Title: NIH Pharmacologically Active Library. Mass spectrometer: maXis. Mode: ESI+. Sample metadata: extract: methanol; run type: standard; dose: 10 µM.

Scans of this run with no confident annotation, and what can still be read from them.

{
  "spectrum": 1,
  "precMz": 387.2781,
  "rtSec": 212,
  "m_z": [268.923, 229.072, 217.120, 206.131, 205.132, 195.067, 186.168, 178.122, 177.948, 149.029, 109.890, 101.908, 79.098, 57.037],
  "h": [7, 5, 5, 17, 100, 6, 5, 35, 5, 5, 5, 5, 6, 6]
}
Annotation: Ion formula probably C20H36N4NaO2+. A better scan would help confirm this.

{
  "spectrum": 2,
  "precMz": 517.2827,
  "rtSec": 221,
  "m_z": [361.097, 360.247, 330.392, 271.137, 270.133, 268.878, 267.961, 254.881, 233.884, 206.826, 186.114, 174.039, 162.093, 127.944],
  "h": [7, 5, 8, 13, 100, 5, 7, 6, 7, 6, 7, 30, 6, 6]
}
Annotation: Ion formula probably C24H34N10NaO2+. Another ion of the same compound would help confirm this.

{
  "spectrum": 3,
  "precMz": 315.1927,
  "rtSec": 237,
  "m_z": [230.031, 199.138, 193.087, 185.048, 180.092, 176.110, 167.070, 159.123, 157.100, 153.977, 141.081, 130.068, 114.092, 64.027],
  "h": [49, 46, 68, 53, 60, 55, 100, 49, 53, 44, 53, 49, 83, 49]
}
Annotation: Ion formula probably C19H27N2S+. A better scan would help confirm this. Some main peaks are unassigned, so the spectrum may be mixed.

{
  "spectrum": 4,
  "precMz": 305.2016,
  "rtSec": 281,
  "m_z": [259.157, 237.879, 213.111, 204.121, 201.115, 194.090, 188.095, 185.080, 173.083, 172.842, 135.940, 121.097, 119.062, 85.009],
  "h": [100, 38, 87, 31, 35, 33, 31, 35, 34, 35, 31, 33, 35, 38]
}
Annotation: Neutral losses: C2H6O to 259.157. Tentatively Tracazolate, CCCCNc1c(C(=O)OCC)c(C)nc2c1cnn2CC (C16H24N4O2, [M+H]+).

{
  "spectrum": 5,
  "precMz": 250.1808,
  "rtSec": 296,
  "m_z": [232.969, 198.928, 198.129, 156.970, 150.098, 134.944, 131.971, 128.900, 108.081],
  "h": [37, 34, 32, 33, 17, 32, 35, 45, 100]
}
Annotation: Ion formula probably C15H24NO2+. A better scan would help confirm this. Some main peaks are unassigned, so the spectrum may be mixed.

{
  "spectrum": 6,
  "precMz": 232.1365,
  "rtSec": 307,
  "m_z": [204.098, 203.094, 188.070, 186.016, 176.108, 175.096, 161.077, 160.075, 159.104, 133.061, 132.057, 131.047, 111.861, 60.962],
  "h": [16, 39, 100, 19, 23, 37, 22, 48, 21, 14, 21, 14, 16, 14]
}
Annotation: Tentatively 7-Diethylamino-4-methylcoumarin, CCN(CC)c1ccc2c(C)cc(=O)oc2c1 (C14H17NO2, [M+H]+). Some main peaks are unassigned, so the spectrum may be mixed.

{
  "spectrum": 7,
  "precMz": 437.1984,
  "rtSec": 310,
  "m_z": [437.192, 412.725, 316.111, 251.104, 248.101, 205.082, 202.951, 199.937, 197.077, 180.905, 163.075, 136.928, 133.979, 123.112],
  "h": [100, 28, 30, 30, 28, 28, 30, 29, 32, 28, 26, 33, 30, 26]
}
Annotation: Ion formula probably C24H30NaO6+. Another ion of the same compound would help confirm this. Some main peaks are unassigned, so the spectrum may be mixed.

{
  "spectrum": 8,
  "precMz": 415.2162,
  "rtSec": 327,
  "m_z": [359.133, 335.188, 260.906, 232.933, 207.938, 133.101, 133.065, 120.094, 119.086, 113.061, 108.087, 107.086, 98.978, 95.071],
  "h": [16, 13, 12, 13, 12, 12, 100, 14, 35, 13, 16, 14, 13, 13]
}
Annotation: Ion formula probably C24H31O6+. A better scan would help confirm this.

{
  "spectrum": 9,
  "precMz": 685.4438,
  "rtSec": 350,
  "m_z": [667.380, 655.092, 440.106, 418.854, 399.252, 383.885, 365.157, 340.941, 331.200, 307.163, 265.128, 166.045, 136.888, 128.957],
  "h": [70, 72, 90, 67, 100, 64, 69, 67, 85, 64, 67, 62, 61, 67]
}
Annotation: Ion formula probably C42H63NaO4P+. Another ion of the same compound would help confirm this.

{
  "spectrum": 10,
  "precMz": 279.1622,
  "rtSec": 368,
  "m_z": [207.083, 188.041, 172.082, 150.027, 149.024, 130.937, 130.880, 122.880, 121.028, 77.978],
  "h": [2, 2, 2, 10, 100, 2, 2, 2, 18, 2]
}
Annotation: C16H23O4+; most likely C16H22O4 as [M+H]+. No structure assigned. A better scan would help confirm this.
Possible structures for C16H22O4 [M+H]+ (probability): Dibutyl phthalate, CCCCOC(=O)c1ccccc1C(=O)OCCCC: 0.21 | Diisobutyl phthalate, CC(C)COC(=O)c1ccccc1C(=O)OCC(C)C: 0.03 | Butyl isobutyl phthalate, CCCCOC(=O)c1ccccc1C(=O)OCC(C)C: 0.03 | none of these: 0.73

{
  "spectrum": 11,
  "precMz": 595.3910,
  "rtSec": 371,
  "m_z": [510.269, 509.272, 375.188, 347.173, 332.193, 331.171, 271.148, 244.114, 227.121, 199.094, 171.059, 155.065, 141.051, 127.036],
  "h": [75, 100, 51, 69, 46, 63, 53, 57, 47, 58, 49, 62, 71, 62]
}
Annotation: Ion formula probably C33H55O9+. A better scan would help confirm this.

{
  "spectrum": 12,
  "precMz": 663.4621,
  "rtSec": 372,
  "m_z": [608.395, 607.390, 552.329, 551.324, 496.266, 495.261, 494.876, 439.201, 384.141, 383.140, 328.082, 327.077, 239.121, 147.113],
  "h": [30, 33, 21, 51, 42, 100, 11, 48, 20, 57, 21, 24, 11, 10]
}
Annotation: [M+H]+ of C42H63O4P, probably Tris(2,4-di-tert-butylphenyl)phosphate, CC(C)(C)c1ccc(OP(=O)(Oc2ccc(C(C)(C)C)cc2C(C)(C)C)Oc2ccc(C(C)(C)C)cc2C(C)(C)C)c(C(C)(C)C)c1. Class: Organic phosphoric acids and derivatives. A better scan would help confirm this.
Possible structures for C42H63O4P [M+H]+ (probability): Tris(2,4-di-tert-butylphenyl)phosphate, CC(C)(C)c1ccc(OP(=O)(Oc2ccc(C(C)(C)C)cc2C(C)(C)C)Oc2ccc(C(C)(C)C)cc2C(C)(C)C)c(C(C)(C)C)c1: 0.72 | tris(3,5-ditert-butylphenyl) phosphate, CC(C)(C)c1cc(OP(=O)(Oc2cc(C(C)(C)C)cc(C(C)(C)C)c2)Oc2cc(C(C)(C)C)cc(C(C)(C)C)c2)cc(C(C)(C)C)c1: 0.03 | none of these: 0.25

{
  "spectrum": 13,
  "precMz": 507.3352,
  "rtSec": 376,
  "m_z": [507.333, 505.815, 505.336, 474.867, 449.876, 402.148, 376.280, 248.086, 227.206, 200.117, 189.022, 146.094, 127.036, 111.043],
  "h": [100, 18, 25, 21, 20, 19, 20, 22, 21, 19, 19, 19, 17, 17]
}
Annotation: Ion formula probably C29H47O7+. A better scan would help confirm this. Some main peaks are unassigned, so the spectrum may be mixed.

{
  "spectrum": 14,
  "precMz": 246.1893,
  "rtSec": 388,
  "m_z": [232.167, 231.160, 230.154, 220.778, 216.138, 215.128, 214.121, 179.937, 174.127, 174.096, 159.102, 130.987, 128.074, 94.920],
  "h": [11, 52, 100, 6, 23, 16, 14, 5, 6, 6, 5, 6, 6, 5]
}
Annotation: C16H24NO+; most likely C16H23NO as [M+H]+. No structure assigned.

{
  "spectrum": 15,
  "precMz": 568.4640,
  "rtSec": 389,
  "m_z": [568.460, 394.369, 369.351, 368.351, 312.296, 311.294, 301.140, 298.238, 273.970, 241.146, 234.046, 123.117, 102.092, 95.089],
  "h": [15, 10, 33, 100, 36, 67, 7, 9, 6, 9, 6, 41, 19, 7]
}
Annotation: C33H62NO6+; most likely C33H61NO6 as [M+H]+. No structure assigned.
Possible structures for C33H61NO6 [M+H]+ (probability): CCCCCCCCCCCCCCCCCC(=O)OCCN1C(C)(C)CC(OC(=O)CCC(=O)O)CC1(C)C (in silico): 0.22 | none of these: 0.78
